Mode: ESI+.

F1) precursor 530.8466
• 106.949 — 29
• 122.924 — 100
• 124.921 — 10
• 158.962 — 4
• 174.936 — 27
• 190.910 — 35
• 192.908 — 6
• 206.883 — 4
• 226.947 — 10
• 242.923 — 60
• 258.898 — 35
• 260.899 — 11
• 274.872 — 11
Reads as inorganic or metal-containing ion. Elutes at 75 s.

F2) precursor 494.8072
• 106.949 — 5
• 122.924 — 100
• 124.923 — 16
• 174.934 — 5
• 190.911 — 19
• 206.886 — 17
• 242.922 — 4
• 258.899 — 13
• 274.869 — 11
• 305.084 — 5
Reads as inorganic or metal-containing ion. Elutes at 81 s.

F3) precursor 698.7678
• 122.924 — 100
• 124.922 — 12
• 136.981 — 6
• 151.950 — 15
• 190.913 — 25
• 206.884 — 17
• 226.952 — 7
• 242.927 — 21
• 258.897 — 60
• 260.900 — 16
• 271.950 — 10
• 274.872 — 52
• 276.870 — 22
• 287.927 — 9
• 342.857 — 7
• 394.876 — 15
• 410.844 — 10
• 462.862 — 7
Reads as inorganic or metal-containing ion. Elutes at 82 s.

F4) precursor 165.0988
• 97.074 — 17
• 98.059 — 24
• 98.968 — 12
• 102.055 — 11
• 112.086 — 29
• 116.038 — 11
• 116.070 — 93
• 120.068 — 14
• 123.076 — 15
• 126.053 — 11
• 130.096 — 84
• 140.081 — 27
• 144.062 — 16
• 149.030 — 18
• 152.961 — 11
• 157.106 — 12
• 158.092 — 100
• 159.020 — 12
Unassigned. Elutes at 88 s.

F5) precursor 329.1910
• 115.085 — 8
• 116.069 — 10
• 127.086 — 45 [C6H11N2O+]
• 130.095 — 8
• 158.091 — 23
• 175.118 — 80 [C6H15N4O2+ (C7H10N2O2 lost)]
• 185.103 — 8 [C7H13N4O2+ (C6H12N2O2 lost)]
• 212.136 — 13 [C5H18N5O4+ (C8H7N lost)]
• 213.122 — 11
• 215.117 — 18
• 255.143 — 42 [C11H19N4O3+ (C2H6N2O lost)]
• 256.147 — 13
• 272.174 — 7 [C11H22N5O3+ (C2H3NO lost)]
• 276.151 — 7
• 293.176 — 7
• 295.146 — 7
• 312.166 — 25 [C13H22N5O4+ (NH3 lost)]
• 329.192 — 100 [precursor]
Tentatively H-Gly-Pro-Arg-OH, NCC(=O)N1CCCC1C(=O)NC(CCCN=C(N)N)C(=O)O or a related isomer (C13H24N6O4, [M+H]+). Elutes at 90 s.
Candidates for C13H24N6O4 [M+H]+, with the chance of each: 0.69 H-Gly-Pro-Arg-OH, NCC(=O)N1CCCC1C(=O)NC(CCCN=C(N)N)C(=O)O; 0.31 none of these

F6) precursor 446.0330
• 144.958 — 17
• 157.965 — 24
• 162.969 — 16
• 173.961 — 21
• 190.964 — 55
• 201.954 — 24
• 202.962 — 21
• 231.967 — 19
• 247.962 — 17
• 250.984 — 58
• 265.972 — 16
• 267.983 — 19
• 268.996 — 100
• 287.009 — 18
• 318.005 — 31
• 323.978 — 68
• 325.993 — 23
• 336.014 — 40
Reads as inorganic or metal-containing ion. Elutes at 124 s.

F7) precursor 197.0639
• 97.029 — 100 [C5H5O2+ (CH8O5 lost)]
• 97.051 — 5
• 98.029 — 4
• 99.004 — 7
• 100.075 — 6
• 104.996 — 7
• 107.015 — 8
• 115.040 — 27 [C5H7O3+ (CH6O4 lost)]
• 125.023 — 37 [C6H5O3+ (H8O4 lost)]
• 125.050 — 4
• 133.044 — 9
• 153.074 — 4 [C5H13O5+ (CO2 lost)]
Best ion formula, uncertain: C6H13O7+. Elutes at 127 s.
Candidates for C6H12O7 [M+H]+, with the chance of each: 0.43 Gluconic acid, O=C(O)C(O)C(O)C(O)C(O)CO; 0.57 none of these

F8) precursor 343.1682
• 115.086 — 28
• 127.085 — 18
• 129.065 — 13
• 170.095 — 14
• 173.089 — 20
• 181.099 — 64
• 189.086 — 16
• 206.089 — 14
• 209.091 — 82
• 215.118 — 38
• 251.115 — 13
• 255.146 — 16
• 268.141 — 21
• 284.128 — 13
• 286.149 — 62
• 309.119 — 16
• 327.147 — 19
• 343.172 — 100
Small ions: 115.086 C5H11N2O+. Elutes at 146 s.

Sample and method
Study organism: Colostethus panamansis
MS platform: maXis
Setting: ventral skin
Medium: R2A broth
Extract: ethyl acetate
Dataset: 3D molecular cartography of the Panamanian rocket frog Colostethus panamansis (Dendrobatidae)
